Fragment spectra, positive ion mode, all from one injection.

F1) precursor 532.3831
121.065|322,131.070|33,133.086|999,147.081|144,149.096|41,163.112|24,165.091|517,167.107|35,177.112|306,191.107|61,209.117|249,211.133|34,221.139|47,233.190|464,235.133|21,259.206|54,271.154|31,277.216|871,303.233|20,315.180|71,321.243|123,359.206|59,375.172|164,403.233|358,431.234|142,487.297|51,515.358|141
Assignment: Losses from the precursor: NH3 to 515.358. Likely CC(C)(C)CC(C)(C)c1ccc(OCCOCCOCCOCCOCCOCCOCCO)cc1 (C28H50O8, [M+NH4]+). RT = 5.9 min.
Candidates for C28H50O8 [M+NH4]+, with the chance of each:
CC(C)(C)CC(C)(C)c1ccc(OCCOCCOCCOCCOCCOCCOCCO)cc1: 73%
other: 27%

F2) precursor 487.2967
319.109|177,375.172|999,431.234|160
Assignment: Losses from the precursor: C4H8 to 431.234. Main product ions: 431.234 C25H36O4P+, 375.172 C21H28O4P+, 319.109 C17H20O4P+. [M+H]+ of C29H43O4P; best candidate, uncertain: CC(C)(C)c1cc2c(c(C(C)(C)C)c1)OP(=O)(O)Oc1c(cc(C(C)(C)C)cc1C(C)(C)C)C2. RT = 6.0 min.
Candidates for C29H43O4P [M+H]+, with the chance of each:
CC(C)(C)c1cc2c(c(C(C)(C)C)c1)OP(=O)(O)Oc1c(cc(C(C)(C)C)cc1C(C)(C)C)C2: 53%
CC(C)(C)c1ccc2c(C(C)(C)C)c1Cc1c(C(C)(C)C)ccc(c1C(C)(C)C)OP(=O)(O)O2: 4%
COP1(=O)Oc2c(cc(C(C)(C)C)cc2C(C)(C)C)-c2cc(C(C)(C)C)cc(C(C)(C)C)c2O1: 4%
CC(C)(C)c1cc2c(c(C(C)(C)C)c1)Cc1c(cc(C(C)(C)C)cc1C(C)(C)C)OP(=O)(O)O2: 4%
other: 35%

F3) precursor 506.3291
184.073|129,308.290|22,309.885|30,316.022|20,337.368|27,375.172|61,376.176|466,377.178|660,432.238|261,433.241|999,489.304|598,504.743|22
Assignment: Losses from the precursor: NH3 to 489.304. Formula candidates: C29H48NO4S+ (score 0.67, explains 56%); C23H49NNaO9+ (score 0.29, explains 56%). RT = 6.0 min

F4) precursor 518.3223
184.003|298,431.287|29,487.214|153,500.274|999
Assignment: The ion is C26H49NO7P+. A better scan would help confirm this. Some main peaks are unassigned, so the spectrum may be mixed. RT = 6.1 min

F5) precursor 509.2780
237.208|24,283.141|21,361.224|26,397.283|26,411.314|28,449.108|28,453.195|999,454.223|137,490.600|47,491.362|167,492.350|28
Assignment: The ion is C29H43NaO4P+. This ion alone may not settle the call. RT = 6.1 min

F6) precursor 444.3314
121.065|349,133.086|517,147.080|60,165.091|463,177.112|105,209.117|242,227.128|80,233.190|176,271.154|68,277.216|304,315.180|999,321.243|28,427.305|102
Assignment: Losses from the precursor: NH3 to 427.305. Likely CC(C)(C)CC(C)(C)c1ccc(OCCOCCOCCOCCOCCO)cc1 (C24H42O6, [M+NH4]+). RT = 6.2 min.
Candidates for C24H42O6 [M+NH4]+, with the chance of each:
CC(C)(C)CC(C)(C)c1ccc(OCCOCCOCCOCCOCCO)cc1: 71%
CCCCCC(C)(C)c1ccc(OCCOCCOCCOCCOCCO)cc1: 4%
other: 25%

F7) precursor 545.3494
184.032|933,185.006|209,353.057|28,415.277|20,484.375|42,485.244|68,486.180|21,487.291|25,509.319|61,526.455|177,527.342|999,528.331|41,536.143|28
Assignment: Ion formula probably C31H50N2O4P+. This ion alone may not settle the call. RT = 6.3 min

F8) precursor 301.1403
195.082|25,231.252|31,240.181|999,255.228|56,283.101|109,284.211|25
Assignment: The ion is C16H22NaO4+. This ion alone may not settle the call. Some main peaks are unassigned, so the spectrum may be mixed. RT = 6.3 min

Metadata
Sample origin: Homo sapiens
Instrument: LTQ Velos ETD
Method: LC-MS/MS lipidomics positive mode
Clinical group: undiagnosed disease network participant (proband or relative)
Material: blood plasma
Project: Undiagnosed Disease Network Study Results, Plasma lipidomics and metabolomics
